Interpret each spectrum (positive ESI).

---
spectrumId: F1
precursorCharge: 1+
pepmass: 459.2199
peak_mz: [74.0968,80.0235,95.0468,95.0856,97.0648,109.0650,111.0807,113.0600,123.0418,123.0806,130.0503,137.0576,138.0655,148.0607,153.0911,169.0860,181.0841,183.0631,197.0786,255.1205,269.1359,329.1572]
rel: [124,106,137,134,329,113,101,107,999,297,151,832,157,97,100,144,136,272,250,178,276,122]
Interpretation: Ion formula probably C20H36NaO10+. Another ion of the same compound would help confirm this. It comes off at 3.6 min.
Annotated peaks: m/z 329.1572 C14H26NaO7+; m/z 269.1359 C12H22NaO5+; m/z 255.1205 C11H20NaO5+; m/z 197.0786 C8H14NaO4+; m/z 183.0631 C7H12NaO4+; m/z 181.0841 C8H14NaO3+; m/z 169.0860 C9H13O3+; m/z 153.0911 C9H13O2+; m/z 137.0576 C6H10NaO2+; m/z 123.0418 C5H8NaO2+; m/z 113.0600 C6H9O2+; m/z 111.0807 C7H11O+; m/z 109.0650 C7H9O+; m/z 97.0648 C6H9O+; m/z 95.0856 C7H11+; m/z 95.0468 C4H8NaO+

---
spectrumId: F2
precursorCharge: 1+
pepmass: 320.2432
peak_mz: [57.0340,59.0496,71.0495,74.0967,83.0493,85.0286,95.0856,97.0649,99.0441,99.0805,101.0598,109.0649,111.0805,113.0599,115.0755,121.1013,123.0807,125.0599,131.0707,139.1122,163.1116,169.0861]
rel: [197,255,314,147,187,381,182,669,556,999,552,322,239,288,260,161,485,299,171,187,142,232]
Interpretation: C16H34NO5+; most likely C16H30O5 as [M+NH4]+. No structure assigned. It comes off at 2.9 min.
Annotated peaks: m/z 169.0861 C9H13O3+; m/z 163.1116 C11H15O+; m/z 139.1122 C9H15O+; m/z 131.0707 C6H11O3+; m/z 125.0599 C7H9O2+; m/z 115.0755 C6H11O2+; m/z 113.0599 C6H9O2+; m/z 111.0805 C7H11O+; m/z 109.0649 C7H9O+; m/z 101.0598 C5H9O2+; m/z 99.0805 C6H11O+; m/z 99.0441 C5H7O2+; m/z 97.0649 C6H9O+; m/z 95.0856 C7H11+; m/z 85.0286 C4H5O2+; m/z 83.0493 C5H7O+; m/z 71.0495 C4H7O+; m/z 59.0496 C3H7O+; m/z 57.0340 C3H5O+

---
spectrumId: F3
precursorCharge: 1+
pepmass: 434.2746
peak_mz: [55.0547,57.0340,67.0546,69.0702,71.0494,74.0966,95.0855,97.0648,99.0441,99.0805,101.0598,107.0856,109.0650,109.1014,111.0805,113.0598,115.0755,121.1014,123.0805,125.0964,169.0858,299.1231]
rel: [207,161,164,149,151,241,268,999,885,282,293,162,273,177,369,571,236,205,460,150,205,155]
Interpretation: Ion formula probably C21H40NO8+. It comes off at 4.2 min.
Annotated peaks: m/z 169.0858 C9H13O3+; m/z 125.0964 C8H13O+; m/z 115.0755 C6H11O2+; m/z 113.0598 C6H9O2+; m/z 111.0805 C7H11O+; m/z 109.1014 C8H13+; m/z 109.0650 C7H9O+; m/z 107.0856 C8H11+; m/z 101.0598 C5H9O2+; m/z 99.0805 C6H11O+; m/z 99.0441 C5H7O2+; m/z 97.0648 C6H9O+; m/z 95.0855 C7H11+; m/z 71.0494 C4H7O+; m/z 69.0702 C5H9+; m/z 67.0546 C5H7+; m/z 57.0340 C3H5O+; m/z 55.0547 C4H7+

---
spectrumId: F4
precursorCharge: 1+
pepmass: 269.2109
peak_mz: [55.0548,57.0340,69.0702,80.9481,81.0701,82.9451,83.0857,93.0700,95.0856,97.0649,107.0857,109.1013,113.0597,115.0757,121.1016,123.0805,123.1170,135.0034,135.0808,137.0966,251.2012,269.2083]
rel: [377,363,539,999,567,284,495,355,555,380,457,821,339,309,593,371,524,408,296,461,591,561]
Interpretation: Losses from the precursor: H2O to 251.2012. By mass alone: 137.0966 C9H13O+, 123.1170 C9H15+, 115.0757 C6H11O2+, 113.0597 C6H9O2+, 109.1013 C8H13+, 107.0857 C8H11+, 97.0649 C6H9O+, 95.0856 C7H11+, 93.0700 C7H9+, 83.0857 C6H11+, 81.0701 C6H9+, 69.0702 C5H9+, 57.0340 C3H5O+, 55.0548 C4H7+. It comes off at 5.2 min.

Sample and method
Sample origin: Mus musculus
Instrument: Q Exactive
Study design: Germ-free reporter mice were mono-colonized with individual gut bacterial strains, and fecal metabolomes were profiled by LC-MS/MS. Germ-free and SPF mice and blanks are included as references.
Material: feces
Treatment: mono-colonized with Lachnospiraceae sp
Dataset: Mono-Colonized GF Reporter Mice
Repository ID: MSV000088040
